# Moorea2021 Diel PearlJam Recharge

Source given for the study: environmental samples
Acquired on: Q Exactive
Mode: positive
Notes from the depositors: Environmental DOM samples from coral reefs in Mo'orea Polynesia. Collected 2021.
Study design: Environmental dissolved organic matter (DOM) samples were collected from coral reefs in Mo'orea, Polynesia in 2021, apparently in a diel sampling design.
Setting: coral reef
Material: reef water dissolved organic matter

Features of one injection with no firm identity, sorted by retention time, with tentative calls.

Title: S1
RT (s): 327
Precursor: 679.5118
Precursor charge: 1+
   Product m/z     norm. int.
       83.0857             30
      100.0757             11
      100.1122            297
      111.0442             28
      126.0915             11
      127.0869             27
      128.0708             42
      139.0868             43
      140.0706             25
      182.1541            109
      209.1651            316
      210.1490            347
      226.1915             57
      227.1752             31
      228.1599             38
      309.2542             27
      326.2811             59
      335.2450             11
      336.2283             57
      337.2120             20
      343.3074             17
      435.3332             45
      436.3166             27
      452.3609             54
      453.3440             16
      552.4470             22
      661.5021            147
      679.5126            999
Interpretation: [M+H]+ of C36H66N6O6; a weak lead is O=C1CCCCC(=O)NCCCCCCNC(=O)CCCCC(=O)NCCCCCCNC(=O)CCCCC(=O)NCCCCCCN1 or something close to it. (p = 0.51).
Ranked candidates for C36H66N6O6 [M+H]+: O=C1CCCCC(=O)NCCCCCCNC(=O)CCCCC(=O)NCCCCCCNC(=O)CCCCC(=O)NCCCCCCN1 (35%); none of these (65%)
Annotated peaks: 83.0857: C6H11+; 100.1122: C6H14N+; 111.0442: C6H7O2+; 127.0869: C6H11N2O+; 128.0708: C6H10NO2+; 139.0868: C7H11N2O+; 140.0706: C7H10NO2+; 182.1541: C11H20NO+; 209.1651: C12H21N2O+; 210.1490: C12H20NO2+; 226.1915: C12H24N3O+; 227.1752: C12H23N2O2+; 228.1599: C12H22NO3+; 309.2542: C18H33N2O2+; 326.2811: C18H36N3O2+; 336.2283: C18H30N3O3+; 337.2120: C18H29N2O4+; 343.3074: C18H39N4O2+; 435.3332: C24H43N4O3+; 436.3166: C24H42N3O4+; 452.3609: C24H46N5O3+; 453.3440: C24H45N4O4+; 552.4470: C30H58N5O4+; 661.5021: C36H65N6O5+; 679.5126: C36H67N6O6+ precursor

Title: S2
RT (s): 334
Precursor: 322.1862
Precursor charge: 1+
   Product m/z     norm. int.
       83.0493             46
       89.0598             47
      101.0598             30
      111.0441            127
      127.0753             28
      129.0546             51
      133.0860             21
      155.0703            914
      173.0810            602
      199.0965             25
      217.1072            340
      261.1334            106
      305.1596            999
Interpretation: [M+NH4]+ of C14H24O7; best candidate, uncertain: 1,4,7,10,13-pentaoxacyclononadecane-14,19-dione, O=C1CCCCC(=O)OCCOCCOCCOCCO1. (p = 0.53).
Ranked candidates for C14H24O7 [M+NH4]+: 1,4,7,10,13-pentaoxacyclononadecane-14,19-dione, O=C1CCCCC(=O)OCCOCCOCCOCCO1 (53%); none of these (47%)
Annotated peaks: 83.0493: C5H7O+; 89.0598: C4H9O2+; 111.0441: C6H7O2+; 129.0546: C6H9O3+; 155.0703: C8H11O3+; 173.0810: C8H13O4+; 217.1072: C10H17O5+; 261.1334: C12H21O6+; 305.1596: C14H25O7+

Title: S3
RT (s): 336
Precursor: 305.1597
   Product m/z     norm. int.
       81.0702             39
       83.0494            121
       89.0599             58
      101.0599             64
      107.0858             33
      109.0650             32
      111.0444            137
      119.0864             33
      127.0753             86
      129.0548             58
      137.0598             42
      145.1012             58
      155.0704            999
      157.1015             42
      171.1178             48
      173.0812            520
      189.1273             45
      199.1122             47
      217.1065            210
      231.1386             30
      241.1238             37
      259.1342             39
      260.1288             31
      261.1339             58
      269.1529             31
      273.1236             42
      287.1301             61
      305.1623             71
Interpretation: Likely formula C14H24O7 ([M+H]+, ion C14H25O7+). (p = 0.84).
Ranked candidates: 1,4,7,10,13-pentaoxacyclononadecane-14,19-dione, O=C1CCCCC(=O)OCCOCCOCCOCCO1 as [M+H]+ (17%); bis[2-(2-hydroxyethoxy)ethyl] hexanedioate, O=C(CCCCC(=O)OCCOCCO)OCCOCCO as [M+H-H2O]+ (4%); none of these (79%)
Annotated peaks: 83.0494: C5H7O+; 89.0599: C4H9O2+; 101.0599: C5H9O2+; 111.0444: C6H7O2+; 127.0753: C7H11O2+; 129.0548: C6H9O3+; 137.0598: C8H9O2+; 145.1012: C11H13+; 155.0704: C8H11O3+; 157.1015: C12H13+; 171.1178: C13H15+; 173.0812: C8H13O4+; 189.1273: C13H17O+; 217.1065: C10H17O5+; 261.1339: C12H21O6+; 305.1623: C14H25O7+ precursor

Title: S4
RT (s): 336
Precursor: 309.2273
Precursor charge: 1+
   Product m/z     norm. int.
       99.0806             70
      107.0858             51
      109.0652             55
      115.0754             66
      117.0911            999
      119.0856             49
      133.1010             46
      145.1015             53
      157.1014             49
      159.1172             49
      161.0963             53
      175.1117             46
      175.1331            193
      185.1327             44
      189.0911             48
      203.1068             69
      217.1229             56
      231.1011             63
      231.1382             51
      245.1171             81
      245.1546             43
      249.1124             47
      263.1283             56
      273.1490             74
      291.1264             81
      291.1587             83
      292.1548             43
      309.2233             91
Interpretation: Likely formula C15H32O6 ([M+H]+, ion C15H33O6+). (p = 0.77).
Ranked candidates for C15H32O6 [M+H]+: PPG (5), CC(O)COC(C)COC(C)COC(C)COC(C)CO (21%); CC(O)COC(C)COCC(C)OCC(C)OCC(C)O (8%); none of these (71%)
Annotated peaks: 99.0806: C6H11O+; 107.0858: C8H11+; 109.0652: C7H9O+; 115.0754: C6H11O2+; 117.0911: C6H13O2+; 119.0856: C9H11+; 133.1010: C10H13+; 145.1015: C11H13+; 157.1014: C12H13+; 159.1172: C12H15+; 161.0963: C11H13O+; 175.1331: C9H19O3+

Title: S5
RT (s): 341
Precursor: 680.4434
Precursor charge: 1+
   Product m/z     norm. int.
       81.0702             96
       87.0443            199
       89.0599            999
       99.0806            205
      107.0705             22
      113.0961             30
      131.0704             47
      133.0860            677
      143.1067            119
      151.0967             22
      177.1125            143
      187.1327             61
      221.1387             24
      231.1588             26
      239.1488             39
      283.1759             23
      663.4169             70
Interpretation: [M+NH4]+ of C30H62O15; a weak lead is OCCOCCOCCOCCOCCOCCOCCCCOCCOCCOCCOCCOCCOCCOCCO or something close to it. (p = 0.52).
Ranked candidates for C30H62O15 [M+NH4]+: CCOCCOCCOCCOCCOCCOCCOCCOCCOCCOCCOCCOCCOCCOCCO (30%); OCCOCCOCCOCCOCCOCCOCCCCOCCOCCOCCOCCOCCOCCOCCO (17%); none of these (53%)
Annotated peaks: 81.0702: C6H9+; 87.0443: C4H7O2+; 89.0599: C4H9O2+; 99.0806: C6H11O+; 131.0704: C6H11O3+; 133.0860: C6H13O3+; 143.1067: C8H15O2+; 177.1125: C8H17O4+; 187.1327: C10H19O3+; 663.4169: C30H63O15+

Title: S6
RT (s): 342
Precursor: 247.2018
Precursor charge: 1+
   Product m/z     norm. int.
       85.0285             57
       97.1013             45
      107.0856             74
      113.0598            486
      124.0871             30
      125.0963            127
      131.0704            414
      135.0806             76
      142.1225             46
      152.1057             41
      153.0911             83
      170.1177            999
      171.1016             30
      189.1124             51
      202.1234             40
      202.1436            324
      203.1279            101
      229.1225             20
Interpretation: Tentative composition C12H27N2O3+. This ion alone may not settle the call. (p = 0.81).
Annotated peaks: 85.0285: C4H5O2+; 97.1013: C7H13+; 107.0856: C8H11+; 113.0598: C6H9O2+; 125.0963: C8H13O+; 131.0704: C6H11O3+; 135.0806: C9H11O+; 142.1225: C8H16NO+; 170.1177: C9H16NO2+; 202.1436: C10H20NO3+

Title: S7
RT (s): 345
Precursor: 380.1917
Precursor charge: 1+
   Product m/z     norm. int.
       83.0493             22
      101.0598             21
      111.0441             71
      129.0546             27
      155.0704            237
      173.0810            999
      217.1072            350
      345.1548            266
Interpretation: [M+NH4]+ of C16H26O9, probably O=C(O)CCCCC(=O)OCCOCCOC(=O)CCCCC(=O)O. (p = 0.79).
Ranked candidates for C16H26O9 [M+NH4]+: O=C(O)CCCCC(=O)OCCOCCOC(=O)CCCCC(=O)O (79%); none of these (21%)
Annotated peaks: 111.0441: C6H7O2+; 155.0704: C8H11O3+; 173.0810: C8H13O4+; 217.1072: C10H17O5+; 345.1548: C16H25O8+

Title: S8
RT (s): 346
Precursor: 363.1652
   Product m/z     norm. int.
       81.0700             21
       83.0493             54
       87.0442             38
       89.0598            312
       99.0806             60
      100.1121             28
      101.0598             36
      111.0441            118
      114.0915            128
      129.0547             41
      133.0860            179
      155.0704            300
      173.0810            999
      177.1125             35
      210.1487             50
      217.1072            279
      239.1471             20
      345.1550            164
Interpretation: [M+H]+ of C16H26O9; best candidate, uncertain: O=C(O)CCCCC(=O)OCCOCCOC(=O)CCCCC(=O)O. Class: Carboxylic acids and derivatives. (p = 0.57).
Ranked candidates for C16H26O9 [M+H]+: O=C(O)CCCCC(=O)OCCOCCOC(=O)CCCCC(=O)O (57%); none of these (43%)
Annotated peaks: 83.0493: C5H7O+; 89.0598: C4H9O2+; 99.0806: C6H11O+; 111.0441: C6H7O2+; 129.0547: C6H9O3+; 133.0860: C6H13O3+; 155.0704: C8H11O3+; 173.0810: C8H13O4+; 217.1072: C10H17O5+; 345.1550: C16H25O8+

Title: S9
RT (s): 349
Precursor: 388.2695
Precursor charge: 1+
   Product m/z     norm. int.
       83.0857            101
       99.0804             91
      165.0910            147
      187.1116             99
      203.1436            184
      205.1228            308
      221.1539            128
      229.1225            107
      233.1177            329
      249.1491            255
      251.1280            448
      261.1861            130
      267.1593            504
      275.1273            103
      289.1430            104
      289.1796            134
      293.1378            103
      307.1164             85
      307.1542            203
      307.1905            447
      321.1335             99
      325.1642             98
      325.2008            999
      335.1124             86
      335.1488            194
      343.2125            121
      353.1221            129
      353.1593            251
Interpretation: Likely formula C20H34O6 ([M+NH4]+, ion C20H38NO6+).

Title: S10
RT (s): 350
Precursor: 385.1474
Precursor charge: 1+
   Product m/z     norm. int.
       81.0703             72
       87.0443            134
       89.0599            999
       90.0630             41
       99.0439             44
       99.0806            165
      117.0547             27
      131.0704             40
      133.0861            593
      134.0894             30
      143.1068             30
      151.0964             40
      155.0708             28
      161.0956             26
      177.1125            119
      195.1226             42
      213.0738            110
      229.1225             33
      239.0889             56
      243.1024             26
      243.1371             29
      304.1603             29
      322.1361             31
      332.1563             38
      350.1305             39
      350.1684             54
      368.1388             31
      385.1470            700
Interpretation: Likely formula C16H26O9 ([M+Na]+, ion C16H26NaO9+). This scan alone may not settle the call. (p = 0.86).
Annotated peaks: 81.0703: C6H9+; 87.0443: C4H7O2+; 89.0599: C4H9O2+; 99.0439: C5H7O2+; 99.0806: C6H11O+; 133.0861: C6H13O3+; 177.1125: C8H17O4+; 195.1226: C8H19O5+; 213.0738: C8H14NaO5+; 239.0889: C10H16NaO5+; 385.1470: C16H26NaO9+ precursor

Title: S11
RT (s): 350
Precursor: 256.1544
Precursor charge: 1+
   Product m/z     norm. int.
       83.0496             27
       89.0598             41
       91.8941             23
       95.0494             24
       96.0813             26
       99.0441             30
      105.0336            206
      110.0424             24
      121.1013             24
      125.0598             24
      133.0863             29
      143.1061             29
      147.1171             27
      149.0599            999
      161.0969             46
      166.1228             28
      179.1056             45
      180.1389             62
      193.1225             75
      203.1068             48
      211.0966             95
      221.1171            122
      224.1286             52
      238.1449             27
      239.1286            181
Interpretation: Ion formula C13H22NO4+; adduct and structure open. May be an in-source fragment. Much of the strong signal is not assigned to this ion.

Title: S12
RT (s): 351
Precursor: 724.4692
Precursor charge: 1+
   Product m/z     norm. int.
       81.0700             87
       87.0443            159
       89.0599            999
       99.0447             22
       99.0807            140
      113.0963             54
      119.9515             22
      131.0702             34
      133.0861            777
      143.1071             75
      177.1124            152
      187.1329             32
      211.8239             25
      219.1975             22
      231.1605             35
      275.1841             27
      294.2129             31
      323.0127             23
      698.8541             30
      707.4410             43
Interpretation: Likely formula C32H66O16 ([M+NH4]+, ion C32H70NO16+). (p = 0.79).
Annotated peaks: 81.0700: C6H9+; 87.0443: C4H7O2+; 89.0599: C4H9O2+; 99.0807: C6H11O+; 113.0963: C7H13O+; 133.0861: C6H13O3+; 143.1071: C8H15O2+; 177.1124: C8H17O4+; 707.4410: C32H67O16+

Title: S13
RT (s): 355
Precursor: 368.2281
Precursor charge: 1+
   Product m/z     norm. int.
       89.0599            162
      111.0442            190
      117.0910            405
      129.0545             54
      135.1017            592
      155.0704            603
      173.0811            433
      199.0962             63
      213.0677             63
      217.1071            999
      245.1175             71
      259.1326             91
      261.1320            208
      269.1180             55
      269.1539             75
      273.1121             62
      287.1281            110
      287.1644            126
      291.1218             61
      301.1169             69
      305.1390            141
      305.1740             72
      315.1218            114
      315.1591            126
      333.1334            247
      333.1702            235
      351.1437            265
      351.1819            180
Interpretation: Ion formula C16H34NO8+; adduct and structure open. Much of the strong signal is not assigned to this ion.

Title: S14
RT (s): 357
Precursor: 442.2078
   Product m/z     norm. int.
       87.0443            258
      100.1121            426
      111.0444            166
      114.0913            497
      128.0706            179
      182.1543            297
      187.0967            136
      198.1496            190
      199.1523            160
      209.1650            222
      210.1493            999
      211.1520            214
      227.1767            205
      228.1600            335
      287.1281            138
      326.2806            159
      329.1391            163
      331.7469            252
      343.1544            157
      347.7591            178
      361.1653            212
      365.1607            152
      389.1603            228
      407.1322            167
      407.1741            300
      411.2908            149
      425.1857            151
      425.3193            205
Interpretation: Tentative composition C21H32NO9+. (p = 0.53).
Annotated peaks: 87.0443: C4H7O2+; 111.0444: C6H7O2+; 182.1543: C11H20NO+; 187.0967: C9H15O4+; 198.1496: C11H20NO2+; 210.1493: C12H20NO2+; 228.1600: C12H22NO3+; 329.1391: C19H21O5+; 343.1544: C20H23O5+; 361.1653: C20H25O6+; 365.1607: C19H25O7+; 389.1603: C21H25O7+

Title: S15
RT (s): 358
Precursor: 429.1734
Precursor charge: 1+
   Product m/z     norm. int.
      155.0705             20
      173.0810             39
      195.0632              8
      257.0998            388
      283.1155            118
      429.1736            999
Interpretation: [M+Na]+ of C18H30O10; a weak lead is O=C(O)CCCCC(=O)OCCOCCOCCOC(=O)CCCCC(=O)O or something close to it. Class: Carboxylic acids and derivatives. (p = 0.51).
Ranked candidates for C18H30O10 [M+Na]+: O=C(O)CCCCC(=O)OCCOCCOCCOC(=O)CCCCC(=O)O (38%); none of these (62%)
Annotated peaks: 155.0705: C8H11O3+; 173.0810: C8H13O4+; 257.0998: C10H18NaO6+; 283.1155: C12H20NaO6+; 429.1736: C18H30NaO10+ precursor

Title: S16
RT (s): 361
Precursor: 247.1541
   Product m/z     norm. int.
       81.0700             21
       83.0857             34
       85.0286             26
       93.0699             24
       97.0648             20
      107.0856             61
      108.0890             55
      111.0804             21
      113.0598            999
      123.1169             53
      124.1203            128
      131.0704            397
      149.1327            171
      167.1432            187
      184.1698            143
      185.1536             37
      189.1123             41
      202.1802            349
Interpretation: Likely formula C12H22O5 ([M+H]+, ion C12H23O5+). (p = 0.77).
Annotated peaks: 107.0856: C8H11+; 113.0598: C6H9O2+; 123.1169: C9H15+; 131.0704: C6H11O3+; 149.1327: C11H17+; 167.1432: C11H19O+; 189.1123: C9H17O4+

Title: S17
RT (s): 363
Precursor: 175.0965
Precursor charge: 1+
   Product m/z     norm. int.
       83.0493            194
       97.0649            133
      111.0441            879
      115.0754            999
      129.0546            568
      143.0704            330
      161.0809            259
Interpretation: [M+H]+ of C8H14O4, probably Dimethyl adipate, COC(=O)CCCCC(=O)OC. Class: Fatty Acyls. (p = 0.75).
Ranked candidates for C8H14O4 [M+H]+: Dimethyl adipate, COC(=O)CCCCC(=O)OC (75%); none of these (25%)
Annotated peaks: 83.0493: C5H7O+; 97.0649: C6H9O+; 111.0441: C6H7O2+; 115.0754: C6H11O2+; 129.0546: C6H9O3+; 143.0704: C7H11O3+; 161.0809: C7H13O4+

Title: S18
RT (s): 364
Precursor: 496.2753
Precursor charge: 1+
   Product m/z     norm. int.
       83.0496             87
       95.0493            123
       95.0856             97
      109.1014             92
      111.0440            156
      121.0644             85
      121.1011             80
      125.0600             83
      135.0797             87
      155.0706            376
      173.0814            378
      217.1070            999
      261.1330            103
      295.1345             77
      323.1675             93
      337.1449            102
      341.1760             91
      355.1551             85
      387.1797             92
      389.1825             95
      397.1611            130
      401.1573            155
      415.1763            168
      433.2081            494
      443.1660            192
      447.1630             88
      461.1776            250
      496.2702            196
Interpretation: Likely formula C22H38O11 ([M+NH4]+, ion C22H42NO11+). This scan alone may not settle the call. (p = 0.78).
Annotated peaks: 83.0496: C5H7O+; 95.0493: C6H7O+; 95.0856: C7H11+; 109.1014: C8H13+; 111.0440: C6H7O2+; 121.0644: C8H9O+; 121.1011: C9H13+; 125.0600: C7H9O2+; 135.0797: C9H11O+; 155.0706: C8H11O3+; 173.0814: C8H13O4+; 217.1070: C10H17O5+; 261.1330: C12H21O6+; 433.2081: C20H33O10+; 496.2702: C22H42NO11+ precursor

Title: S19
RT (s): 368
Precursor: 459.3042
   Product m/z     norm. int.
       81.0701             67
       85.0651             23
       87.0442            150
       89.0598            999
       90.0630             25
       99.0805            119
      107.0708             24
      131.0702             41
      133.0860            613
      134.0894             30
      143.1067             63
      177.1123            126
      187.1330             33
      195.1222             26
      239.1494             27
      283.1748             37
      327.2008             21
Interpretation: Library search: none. Formula: undetermined. Small ions: 143.1067 C8H15O2+, 133.0860 C6H13O3+, 99.0805 C6H11O+, 89.0598 C4H9O2+, 87.0442 C4H7O2+, 81.0701 C6H9+.
